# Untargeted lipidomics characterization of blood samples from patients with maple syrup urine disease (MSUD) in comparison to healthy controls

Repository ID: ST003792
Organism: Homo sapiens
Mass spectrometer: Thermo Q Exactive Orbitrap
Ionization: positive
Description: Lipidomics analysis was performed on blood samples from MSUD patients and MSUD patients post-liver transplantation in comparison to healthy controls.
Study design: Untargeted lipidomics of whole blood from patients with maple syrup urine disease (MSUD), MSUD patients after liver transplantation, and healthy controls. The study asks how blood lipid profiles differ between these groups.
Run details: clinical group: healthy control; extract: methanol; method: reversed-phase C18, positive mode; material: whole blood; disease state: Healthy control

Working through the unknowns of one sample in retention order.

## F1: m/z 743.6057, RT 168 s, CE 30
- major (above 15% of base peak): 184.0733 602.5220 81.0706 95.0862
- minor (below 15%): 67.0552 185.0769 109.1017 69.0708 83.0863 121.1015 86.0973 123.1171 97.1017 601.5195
Likely the lipid SM 37:2;O2 (C42H83N2O6P, [M+H]+). The spectrum may be mixed.
Annotated peaks: m/z 184.0733 C5H15NO4P+; m/z 123.1171 C9H15+; m/z 121.1015 C9H13+; m/z 109.1017 C8H13+; m/z 97.1017 C7H13+; m/z 95.0862 C7H11+; m/z 86.0973 C5H12N+; m/z 83.0863 C6H11+; m/z 81.0706 C6H9+; m/z 69.0708 C5H9+; m/z 67.0552 C5H7+

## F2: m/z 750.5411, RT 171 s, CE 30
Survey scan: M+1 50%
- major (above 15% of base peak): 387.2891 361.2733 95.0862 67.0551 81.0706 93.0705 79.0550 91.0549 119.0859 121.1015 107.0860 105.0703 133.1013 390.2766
The ion is C43H77NO7P+. Class: Glycerophospholipids.
Annotated peaks: m/z 390.2766 C24H38O4+•; m/z 133.1013 C10H13+; m/z 121.1015 C9H13+; m/z 119.0859 C9H11+; m/z 107.0860 C8H11+; m/z 105.0703 C8H9+; m/z 95.0862 C7H11+; m/z 93.0705 C7H9+; m/z 91.0549 C7H7+; m/z 81.0706 C6H9+; m/z 79.0550 C6H7+; m/z 67.0551 C5H7+

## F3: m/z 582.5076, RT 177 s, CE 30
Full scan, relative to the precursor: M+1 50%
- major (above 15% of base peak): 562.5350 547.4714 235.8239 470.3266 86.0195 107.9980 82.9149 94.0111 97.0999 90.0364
Tentative composition C35H68NO5+. Much of the strong signal is not assigned to this ion.

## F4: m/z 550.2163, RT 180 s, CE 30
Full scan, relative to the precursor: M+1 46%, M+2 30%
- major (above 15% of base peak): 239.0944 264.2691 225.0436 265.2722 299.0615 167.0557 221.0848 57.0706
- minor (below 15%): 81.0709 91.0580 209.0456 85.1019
No annotation.

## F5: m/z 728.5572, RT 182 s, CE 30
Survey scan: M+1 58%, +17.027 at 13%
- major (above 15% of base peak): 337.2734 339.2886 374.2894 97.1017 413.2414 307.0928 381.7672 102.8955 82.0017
The ion is C41H79NO7P+.

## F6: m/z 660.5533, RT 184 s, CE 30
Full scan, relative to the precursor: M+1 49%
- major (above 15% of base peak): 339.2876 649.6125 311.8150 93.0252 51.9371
The ion is C39H75NNaO5+. This ion alone may not settle the call. Much of the strong signal is not assigned to this ion.

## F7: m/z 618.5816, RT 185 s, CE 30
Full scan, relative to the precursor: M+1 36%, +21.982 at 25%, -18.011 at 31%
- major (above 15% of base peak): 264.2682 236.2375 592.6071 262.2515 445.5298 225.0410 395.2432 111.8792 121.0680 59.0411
Tentative composition C40H76NO3+.

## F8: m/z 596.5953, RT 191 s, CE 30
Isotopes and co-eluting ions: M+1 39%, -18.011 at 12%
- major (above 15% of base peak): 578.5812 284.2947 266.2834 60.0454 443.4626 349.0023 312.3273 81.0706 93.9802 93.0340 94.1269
Unknown.

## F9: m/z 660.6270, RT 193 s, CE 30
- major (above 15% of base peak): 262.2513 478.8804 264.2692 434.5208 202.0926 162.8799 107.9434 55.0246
Tentative composition C43H82NO3+. Much of the strong signal is not assigned to this ion. The spectrum may be mixed.

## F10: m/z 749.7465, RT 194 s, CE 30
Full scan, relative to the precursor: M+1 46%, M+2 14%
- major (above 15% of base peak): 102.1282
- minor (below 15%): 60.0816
Ranked ion formulas (unconfirmed): C48H97N2O3+ 0.34.

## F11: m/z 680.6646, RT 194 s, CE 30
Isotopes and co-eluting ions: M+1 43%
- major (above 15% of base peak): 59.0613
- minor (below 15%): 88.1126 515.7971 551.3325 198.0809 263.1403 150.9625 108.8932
Ranked ion formulas (unconfirmed): C42H86N3O3+ 0.59. Top candidate: [M+H]+ of C42H85N3O3. Assuming C42H86N3O3+: fragment formulas: 88.1126 C5H14N+, 59.0613 C2H7N2+.

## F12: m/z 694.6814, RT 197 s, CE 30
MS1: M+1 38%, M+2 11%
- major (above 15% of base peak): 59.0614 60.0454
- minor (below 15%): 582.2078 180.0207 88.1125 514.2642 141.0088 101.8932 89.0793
Ranked ion formulas (unconfirmed): C43H88N3O3+ 0.61. Top candidate: [M+H]+ of C43H87N3O3. Assuming C43H88N3O3+: fragment formulas: 88.1125 C5H14N+, 60.0454 C2H6NO+, 59.0614 C2H7N2+.

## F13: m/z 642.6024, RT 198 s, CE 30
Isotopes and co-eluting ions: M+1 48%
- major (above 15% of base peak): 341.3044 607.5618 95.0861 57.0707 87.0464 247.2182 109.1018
The ion is C39H80NO5+.

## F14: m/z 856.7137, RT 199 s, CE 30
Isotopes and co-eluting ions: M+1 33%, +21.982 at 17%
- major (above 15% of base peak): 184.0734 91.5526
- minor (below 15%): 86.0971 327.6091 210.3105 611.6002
C50H99NO7P+; most likely C50H98NO7P as [M+H]+. No structure assigned. Class: Glycerophospholipids.
Annotated peaks: m/z 611.6002 C39H79O4+; m/z 184.0734 C5H15NO4P+; m/z 86.0971 C5H12N+

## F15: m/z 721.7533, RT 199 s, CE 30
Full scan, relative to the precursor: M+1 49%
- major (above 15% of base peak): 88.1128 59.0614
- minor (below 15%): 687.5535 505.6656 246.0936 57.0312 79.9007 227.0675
Ranked ion formulas (unconfirmed): C47H97N2O2+ 0.57. Assuming C47H97N2O2+: fragment formulas: 88.1128 C5H14N+, 59.0614 C2H7N2+.
